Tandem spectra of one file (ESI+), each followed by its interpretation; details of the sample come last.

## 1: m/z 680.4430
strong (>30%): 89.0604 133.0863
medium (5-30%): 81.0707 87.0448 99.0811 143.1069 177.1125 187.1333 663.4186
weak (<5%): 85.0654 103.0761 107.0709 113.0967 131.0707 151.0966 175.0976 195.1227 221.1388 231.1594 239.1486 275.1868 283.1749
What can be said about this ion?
[M+NH4]+ of C30H62O15; a weak lead is OCCOCCOCCOCCOCCOCCOCCCCOCCOCCOCCOCCOCCOCCOCCO or something close to it. Likely class: Organooxygen compounds. Confidence 0.52. tR 3.6 min.
Structure candidates for C30H62O15 [M+NH4]+, most likely first: CCOCCOCCOCCOCCOCCOCCOCCOCCOCCOCCOCCOCCOCCOCCO (0.30) | OCCOCCOCCOCCOCCOCCOCCCCOCCOCCOCCOCCOCCOCCOCCO (0.17) | other (0.53)

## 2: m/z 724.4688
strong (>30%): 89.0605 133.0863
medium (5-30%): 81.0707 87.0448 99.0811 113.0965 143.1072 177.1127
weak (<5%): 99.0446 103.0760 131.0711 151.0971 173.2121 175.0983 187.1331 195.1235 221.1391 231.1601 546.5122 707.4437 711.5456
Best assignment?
Fragment formulas: 177.1127 C8H17O4+, 143.1072 C8H15O2+, 133.0863 C6H13O3+, 99.0811 C6H11O+, 89.0605 C4H9O2+, 87.0448 C4H7O2+. Tentative composition C32H70NO16+. Confidence 0.59. tR 3.7 min.
Structure candidates for C32H66O16 [M+NH4]+, most likely first: OCCOCCOCCOCCOCCOCCOCCOCCCCOCCOCCOCCOCCOCCOCCOCCO (in silico) (0.11) | CCOCCOCCOCCOCCOCCOCCOCCOCCOCCOCCOCCOCCOCCOCCOCCO (0.04) | other (0.85)

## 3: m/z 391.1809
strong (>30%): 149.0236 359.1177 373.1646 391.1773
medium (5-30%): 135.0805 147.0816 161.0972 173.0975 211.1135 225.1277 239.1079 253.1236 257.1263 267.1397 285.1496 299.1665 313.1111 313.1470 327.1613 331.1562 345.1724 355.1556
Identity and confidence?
Unassigned. tR 3.9 min.

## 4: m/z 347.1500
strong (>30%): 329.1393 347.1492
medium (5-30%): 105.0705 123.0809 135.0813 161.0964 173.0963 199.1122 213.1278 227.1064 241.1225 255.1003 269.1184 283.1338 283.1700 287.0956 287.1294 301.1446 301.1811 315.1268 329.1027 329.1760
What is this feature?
Ion formula C19H23O6+; adduct and structure open. This scan alone may not settle the call. Confidence 0.95. tR 3.9 min.

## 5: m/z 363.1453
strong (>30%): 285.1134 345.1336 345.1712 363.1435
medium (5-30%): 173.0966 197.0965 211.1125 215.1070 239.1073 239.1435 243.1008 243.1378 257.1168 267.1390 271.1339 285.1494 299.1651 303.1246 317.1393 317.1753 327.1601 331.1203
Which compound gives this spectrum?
Main product ions: 345.1336 C19H21O6+, 285.1134 C17H17O4+. Likely formula C19H22O7 ([M+H]+, ion C19H23O7+). Confidence 0.84. tR 3.9 min.

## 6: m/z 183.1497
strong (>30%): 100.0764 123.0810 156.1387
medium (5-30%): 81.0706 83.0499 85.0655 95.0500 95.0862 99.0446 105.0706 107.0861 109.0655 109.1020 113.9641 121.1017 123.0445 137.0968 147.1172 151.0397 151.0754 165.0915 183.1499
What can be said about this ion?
Fragments: 156.1387 C9H18NO+, 100.0764 C5H10NO+. Likely formula C10H18N2O ([M+H]+, ion C10H19N2O+). Confidence 0.76. tR 4.0 min.

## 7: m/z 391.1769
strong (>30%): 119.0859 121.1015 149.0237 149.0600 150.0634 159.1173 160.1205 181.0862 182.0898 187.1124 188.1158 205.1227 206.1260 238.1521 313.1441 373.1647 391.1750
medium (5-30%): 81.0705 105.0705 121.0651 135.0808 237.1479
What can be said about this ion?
Tentatively Salvinorin B, COC(=O)C1CC(O)C(=O)C2C1(C)CCC1C(=O)OC(c3ccoc3)CC12C (C21H26O7, [M+H]+). This scan alone may not settle the call. Confidence 0.52. tR 4.1 min.
Structure candidates for C21H26O7 [M+H]+, most likely first: Salvinorin B, COC(=O)C1CC(O)C(=O)C2C1(C)CCC1C(=O)OC(c3ccoc3)CC12C (0.52) | other (0.48)

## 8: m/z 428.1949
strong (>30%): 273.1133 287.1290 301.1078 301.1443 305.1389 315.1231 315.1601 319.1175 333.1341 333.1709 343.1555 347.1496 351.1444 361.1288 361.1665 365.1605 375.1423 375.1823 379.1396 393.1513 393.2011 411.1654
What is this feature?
Likely metal adduct ion. Confidence 0.69. tR 4.1 min.

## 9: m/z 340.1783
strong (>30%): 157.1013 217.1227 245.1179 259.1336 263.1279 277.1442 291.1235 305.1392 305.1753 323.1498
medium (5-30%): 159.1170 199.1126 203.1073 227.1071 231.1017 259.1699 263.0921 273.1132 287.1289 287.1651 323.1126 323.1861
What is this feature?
Small ions: 159.1170 C12H15+, 157.1013 C12H13+. tR 4.2 min.

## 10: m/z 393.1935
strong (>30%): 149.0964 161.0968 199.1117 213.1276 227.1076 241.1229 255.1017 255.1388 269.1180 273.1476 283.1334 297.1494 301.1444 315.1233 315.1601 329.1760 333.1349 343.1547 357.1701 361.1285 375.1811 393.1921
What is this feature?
Main product ions: 375.1811 C21H27O6+, 315.1601 C19H23O4+, 297.1494 C19H21O3+, 255.1388 C17H19O2+. Likely formula C21H28O7 ([M+H]+, ion C21H29O7+). Confidence 0.86. tR 4.2 min.

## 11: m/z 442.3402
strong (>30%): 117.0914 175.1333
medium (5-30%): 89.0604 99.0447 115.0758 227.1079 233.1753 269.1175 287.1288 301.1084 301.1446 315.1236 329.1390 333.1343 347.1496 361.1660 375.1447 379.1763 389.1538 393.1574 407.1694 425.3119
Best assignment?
Peaks explained: 175.1333 C9H19O3+, 117.0914 C6H13O2+, 115.0758 C6H11O2+, 99.0447 C5H7O2+. [M+NH4]+ of C21H44O8; probably PPG (7), CC(O)COC(C)COC(C)COC(C)COC(C)COC(C)COC(C)CO or a near isomer. Likely class: Organooxygen compounds. Confidence 0.76. tR 4.2 min.
Structure candidates for C21H44O8 [M+NH4]+, most likely first: PPG (7), CC(O)COC(C)COC(C)COC(C)COC(C)COC(C)COC(C)CO (0.16) | other (0.84)

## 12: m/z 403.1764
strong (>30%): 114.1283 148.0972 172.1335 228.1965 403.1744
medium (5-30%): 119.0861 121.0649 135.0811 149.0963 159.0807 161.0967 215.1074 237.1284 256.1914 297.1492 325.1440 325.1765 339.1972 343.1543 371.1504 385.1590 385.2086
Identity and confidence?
Precursor loses CH4O to 371.1504. Small ions: 148.0972 C6H14NO3+, 135.0811 C9H11O+, 119.0861 C9H11+, 114.1283 C7H16N+. tR 4.3 min.

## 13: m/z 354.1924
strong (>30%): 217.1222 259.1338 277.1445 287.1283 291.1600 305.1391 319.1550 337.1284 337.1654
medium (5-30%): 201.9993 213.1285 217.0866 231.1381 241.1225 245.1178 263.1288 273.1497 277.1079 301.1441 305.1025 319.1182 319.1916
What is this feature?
Reads as calcium adduct ion (CaC14H34O7+). Confidence 0.62. tR 4.4 min.

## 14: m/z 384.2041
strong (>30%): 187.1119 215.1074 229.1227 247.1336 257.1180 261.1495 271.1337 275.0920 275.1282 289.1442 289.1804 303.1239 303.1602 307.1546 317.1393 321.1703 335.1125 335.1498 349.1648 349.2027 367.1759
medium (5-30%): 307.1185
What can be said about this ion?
Likely metal adduct ion. Confidence 0.76. tR 4.5 min.

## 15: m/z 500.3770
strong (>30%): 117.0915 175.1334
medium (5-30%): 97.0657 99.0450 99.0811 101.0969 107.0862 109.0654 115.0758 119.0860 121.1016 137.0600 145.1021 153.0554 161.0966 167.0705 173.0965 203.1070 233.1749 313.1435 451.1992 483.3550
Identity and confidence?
Peaks explained: 233.1749 C12H25O4+, 175.1334 C9H19O3+, 117.0915 C6H13O2+, 115.0758 C6H11O2+, 107.0862 C8H11+, 99.0450 C5H7O2+. [M+NH4]+ of C24H50O9; probably PPG (8), CC(O)COC(C)COC(C)COC(C)COC(C)COC(C)COC(C)COC(C)CO or a near isomer. Likely class: Organooxygen compounds. Confidence 0.79. tR 4.5 min.
Structure candidates for C24H50O9 [M+NH4]+, most likely first: PPG (8), CC(O)COC(C)COC(C)COC(C)COC(C)COC(C)COC(C)COC(C)CO (0.21) | other (0.79)

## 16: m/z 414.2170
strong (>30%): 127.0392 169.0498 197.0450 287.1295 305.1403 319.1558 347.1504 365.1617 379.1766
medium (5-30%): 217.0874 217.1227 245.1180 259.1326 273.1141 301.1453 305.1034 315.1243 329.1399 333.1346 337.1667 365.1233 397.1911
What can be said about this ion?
Reads as calcium adduct ion (CaC16H39N2O5Cl+). Confidence 0.52. tR 4.6 min.

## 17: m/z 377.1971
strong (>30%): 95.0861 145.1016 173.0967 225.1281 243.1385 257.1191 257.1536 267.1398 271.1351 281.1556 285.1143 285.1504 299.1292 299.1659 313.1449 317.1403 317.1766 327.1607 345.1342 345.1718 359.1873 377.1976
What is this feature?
Likely formula C21H28O6 ([M+H]+, ion C21H29O6+). Confidence 0.85. tR 4.6 min.

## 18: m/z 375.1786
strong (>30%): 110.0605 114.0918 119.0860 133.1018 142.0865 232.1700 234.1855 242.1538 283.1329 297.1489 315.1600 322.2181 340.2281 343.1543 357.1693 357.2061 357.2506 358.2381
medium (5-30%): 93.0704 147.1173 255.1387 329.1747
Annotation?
Peaks explained: 343.1543 C20H23O5+, 133.1018 C10H13+. Tentative composition C21H27O6+. tR 4.6 min.

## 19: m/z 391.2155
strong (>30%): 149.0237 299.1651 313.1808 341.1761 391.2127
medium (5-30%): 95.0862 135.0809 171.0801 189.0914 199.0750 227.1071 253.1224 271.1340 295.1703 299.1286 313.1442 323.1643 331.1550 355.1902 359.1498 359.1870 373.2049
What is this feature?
Precursor loses H2O to 373.2049. Small ions: 95.0862 C7H11+. tR 4.7 min.

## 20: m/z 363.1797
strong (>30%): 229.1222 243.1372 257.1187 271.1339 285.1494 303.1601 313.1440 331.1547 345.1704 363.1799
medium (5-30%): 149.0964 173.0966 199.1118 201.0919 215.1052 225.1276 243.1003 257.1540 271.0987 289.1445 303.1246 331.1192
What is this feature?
Assigned ions: 345.1704 C20H25O5+, 331.1547 C19H23O5+, 303.1601 C18H23O4+, 285.1494 C18H21O3+. Likely formula C20H26O6 ([M+H]+, ion C20H27O6+). Confidence 0.86. tR 4.7 min.

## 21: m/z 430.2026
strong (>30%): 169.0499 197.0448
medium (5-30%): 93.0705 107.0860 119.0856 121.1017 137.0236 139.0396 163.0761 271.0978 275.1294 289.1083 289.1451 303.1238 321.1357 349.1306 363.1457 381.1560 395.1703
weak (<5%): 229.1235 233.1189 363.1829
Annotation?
Reads as calcium adduct ion (CaC15H38N2O7S+). Confidence 0.54. tR 4.7 min.

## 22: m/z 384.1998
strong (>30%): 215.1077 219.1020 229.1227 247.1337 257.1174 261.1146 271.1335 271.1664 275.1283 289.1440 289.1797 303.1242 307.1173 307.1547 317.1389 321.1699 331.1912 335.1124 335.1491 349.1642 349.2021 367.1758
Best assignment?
Assigned ions: 335.1491 C18H23O6+, 317.1389 C18H21O5+, 289.1440 C17H21O4+. Likely formula C19H26O7 ([M+NH4]+, ion C19H30NO7+). Confidence 0.90. tR 4.8 min.

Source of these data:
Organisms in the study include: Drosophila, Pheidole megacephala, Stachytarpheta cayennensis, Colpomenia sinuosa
MS platform: Q Exactive
Preparation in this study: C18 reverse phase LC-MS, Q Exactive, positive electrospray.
Latitude and longitude as deposited: 21.63 N, 158.04 W
Material: seawater dissolved organic matter
Method: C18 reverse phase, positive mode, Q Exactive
Extract: methanol (100%)
Study: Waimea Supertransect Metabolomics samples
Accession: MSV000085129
